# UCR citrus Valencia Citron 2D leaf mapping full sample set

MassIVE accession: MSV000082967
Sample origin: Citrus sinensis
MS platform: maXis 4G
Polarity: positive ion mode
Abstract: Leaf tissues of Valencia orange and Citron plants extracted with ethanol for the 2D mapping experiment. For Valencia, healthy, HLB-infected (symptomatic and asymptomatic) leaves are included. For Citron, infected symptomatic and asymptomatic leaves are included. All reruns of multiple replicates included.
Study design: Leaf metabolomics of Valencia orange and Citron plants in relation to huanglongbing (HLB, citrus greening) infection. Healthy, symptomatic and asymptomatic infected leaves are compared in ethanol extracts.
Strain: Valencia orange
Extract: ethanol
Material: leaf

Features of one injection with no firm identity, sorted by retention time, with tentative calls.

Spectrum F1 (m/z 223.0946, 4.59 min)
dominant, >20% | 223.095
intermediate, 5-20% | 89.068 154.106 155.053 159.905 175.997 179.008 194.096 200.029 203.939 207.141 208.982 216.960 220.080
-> Ion formula probably C10H16NaO4+. Another ion of the same compound would help confirm this.

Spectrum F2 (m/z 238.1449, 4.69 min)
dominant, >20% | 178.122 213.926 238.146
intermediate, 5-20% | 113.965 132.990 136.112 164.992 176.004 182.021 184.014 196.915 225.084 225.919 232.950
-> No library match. No confident formula. Precursor loses C2H4O2 to 178.122.

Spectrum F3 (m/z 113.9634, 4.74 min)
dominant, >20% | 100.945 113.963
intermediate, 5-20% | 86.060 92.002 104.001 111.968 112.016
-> Probably not a sample metabolite as such: iron adduct ion, FeC2H4NO+. This scan alone may not settle the call. Confidence 0.89.

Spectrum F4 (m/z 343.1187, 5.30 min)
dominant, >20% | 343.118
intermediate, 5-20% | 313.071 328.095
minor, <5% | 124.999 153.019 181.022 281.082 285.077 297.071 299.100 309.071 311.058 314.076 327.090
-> C19H19O6+; most likely C19H18O6 as [M+H]+. No structure assigned.

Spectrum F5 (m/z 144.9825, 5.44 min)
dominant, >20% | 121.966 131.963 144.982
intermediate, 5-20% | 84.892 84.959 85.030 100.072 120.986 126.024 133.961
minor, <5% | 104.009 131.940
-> Ion formula probably C5H2N2NaS+. This scan alone may not settle the call. Much of the strong signal is not assigned to this ion.

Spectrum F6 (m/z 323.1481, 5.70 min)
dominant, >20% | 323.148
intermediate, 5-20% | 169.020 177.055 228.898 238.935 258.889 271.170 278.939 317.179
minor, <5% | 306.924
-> Composition C15H24NaO6+; not identified further. Another ion of the same compound would help confirm this.

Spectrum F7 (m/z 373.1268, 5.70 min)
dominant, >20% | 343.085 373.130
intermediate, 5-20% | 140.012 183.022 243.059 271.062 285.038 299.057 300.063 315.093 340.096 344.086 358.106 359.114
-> C20H21O7+; most likely C20H20O7 as [M+H]+. No structure assigned. Much of the strong signal is not assigned to this ion.

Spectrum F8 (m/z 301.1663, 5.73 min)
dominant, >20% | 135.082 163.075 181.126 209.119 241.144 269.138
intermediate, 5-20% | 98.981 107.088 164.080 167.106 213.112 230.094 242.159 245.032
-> C15H25O6+; most likely C15H24O6 as [M+H]+. No structure assigned. This scan alone may not settle the call. Confidence 0.88.
Peak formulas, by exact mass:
163.075 C10H11O2+
167.106 C10H15O2+
213.112 C11H17O4+ (loss of C4H8O2)
241.144 C13H21O4+ (loss of C2H4O2)
269.138 C14H21O5+ (loss of CH4O)

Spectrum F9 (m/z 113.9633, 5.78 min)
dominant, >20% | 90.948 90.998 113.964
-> Likely inorganic or metal-containing ion. This scan alone may not settle the call. Confidence 0.66.

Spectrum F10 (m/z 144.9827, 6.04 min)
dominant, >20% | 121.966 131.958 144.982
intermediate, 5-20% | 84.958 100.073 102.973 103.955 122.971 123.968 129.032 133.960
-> Ion formula probably C5H2N2NaS+. This scan alone may not settle the call. Much of the strong signal is not assigned to this ion.

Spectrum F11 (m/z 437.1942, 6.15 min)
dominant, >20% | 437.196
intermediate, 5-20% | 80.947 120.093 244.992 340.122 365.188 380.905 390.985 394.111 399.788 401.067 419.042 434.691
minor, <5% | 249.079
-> Ion formula probably C24H30NaO6+. Another ion of the same compound would help confirm this.

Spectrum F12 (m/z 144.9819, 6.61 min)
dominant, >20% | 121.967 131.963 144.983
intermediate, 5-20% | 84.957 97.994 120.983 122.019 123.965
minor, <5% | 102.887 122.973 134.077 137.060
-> Likely inorganic or metal-containing ion. Confidence 0.80.

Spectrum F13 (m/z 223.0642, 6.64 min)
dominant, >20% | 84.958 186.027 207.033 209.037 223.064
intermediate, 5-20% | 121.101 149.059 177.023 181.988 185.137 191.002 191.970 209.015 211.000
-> Likely siloxane background ion. This scan alone may not settle the call. Confidence 0.93.

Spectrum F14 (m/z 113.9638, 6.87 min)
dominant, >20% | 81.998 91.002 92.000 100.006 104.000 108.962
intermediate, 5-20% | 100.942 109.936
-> Likely inorganic or metal-containing ion. This scan alone may not settle the call. Confidence 0.76.

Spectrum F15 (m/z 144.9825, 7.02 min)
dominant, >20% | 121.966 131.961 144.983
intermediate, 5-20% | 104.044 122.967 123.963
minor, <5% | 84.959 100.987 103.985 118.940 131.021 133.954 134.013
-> Likely inorganic or metal-containing ion. Confidence 0.80.

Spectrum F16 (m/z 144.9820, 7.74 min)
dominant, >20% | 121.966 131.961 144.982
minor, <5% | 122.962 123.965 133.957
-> Likely inorganic or metal-containing ion. Confidence 0.80.

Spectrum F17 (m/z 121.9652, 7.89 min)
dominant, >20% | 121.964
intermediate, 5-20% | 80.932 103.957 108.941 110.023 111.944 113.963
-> Likely inorganic or metal-containing ion. Confidence 0.80.

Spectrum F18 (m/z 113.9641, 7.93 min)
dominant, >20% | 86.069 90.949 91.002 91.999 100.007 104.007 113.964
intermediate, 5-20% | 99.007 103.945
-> Likely inorganic or metal-containing ion. This scan alone may not settle the call. Confidence 0.66.

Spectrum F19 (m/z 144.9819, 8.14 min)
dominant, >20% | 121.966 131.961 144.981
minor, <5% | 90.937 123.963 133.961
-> Likely inorganic or metal-containing ion. Confidence 0.80.

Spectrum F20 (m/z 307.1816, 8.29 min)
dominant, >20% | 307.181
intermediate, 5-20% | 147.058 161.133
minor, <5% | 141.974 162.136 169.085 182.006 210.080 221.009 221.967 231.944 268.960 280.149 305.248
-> Ion formula probably C20H23N2O+.

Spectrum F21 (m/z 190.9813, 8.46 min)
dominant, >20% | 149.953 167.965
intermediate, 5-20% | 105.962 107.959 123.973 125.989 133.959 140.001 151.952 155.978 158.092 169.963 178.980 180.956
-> Likely inorganic or metal-containing ion. This scan alone may not settle the call. Confidence 0.76.

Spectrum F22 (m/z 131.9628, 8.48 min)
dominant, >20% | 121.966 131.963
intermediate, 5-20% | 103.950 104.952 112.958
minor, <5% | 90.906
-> Likely inorganic or metal-containing ion. This scan alone may not settle the call. Confidence 0.71.

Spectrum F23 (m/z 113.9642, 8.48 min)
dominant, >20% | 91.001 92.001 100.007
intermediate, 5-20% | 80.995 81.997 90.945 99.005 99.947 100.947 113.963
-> Likely inorganic or metal-containing ion. This scan alone may not settle the call. Confidence 0.64.

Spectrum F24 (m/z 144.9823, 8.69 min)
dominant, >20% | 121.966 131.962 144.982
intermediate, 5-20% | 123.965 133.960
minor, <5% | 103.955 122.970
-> Likely inorganic or metal-containing ion. Confidence 0.80.

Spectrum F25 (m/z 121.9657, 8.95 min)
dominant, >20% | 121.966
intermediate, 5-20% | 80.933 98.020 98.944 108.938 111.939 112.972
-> Likely inorganic or metal-containing ion. This scan alone may not settle the call. Confidence 0.75.

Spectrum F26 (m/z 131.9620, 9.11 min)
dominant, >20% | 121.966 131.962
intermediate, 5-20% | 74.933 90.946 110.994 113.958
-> Likely inorganic or metal-containing ion. This scan alone may not settle the call. Confidence 0.75.

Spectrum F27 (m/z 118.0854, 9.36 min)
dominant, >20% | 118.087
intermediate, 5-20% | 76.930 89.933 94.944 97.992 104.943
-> Ion formula probably C5H12NO2+.

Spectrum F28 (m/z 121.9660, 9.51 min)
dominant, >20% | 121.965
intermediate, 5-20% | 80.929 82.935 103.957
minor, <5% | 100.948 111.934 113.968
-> Likely inorganic or metal-containing ion. This scan alone may not settle the call. Confidence 0.65.

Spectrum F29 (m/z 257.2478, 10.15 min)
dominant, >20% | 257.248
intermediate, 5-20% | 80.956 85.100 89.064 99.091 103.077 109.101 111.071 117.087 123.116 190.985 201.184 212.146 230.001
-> Ion formula probably C16H33O2+.
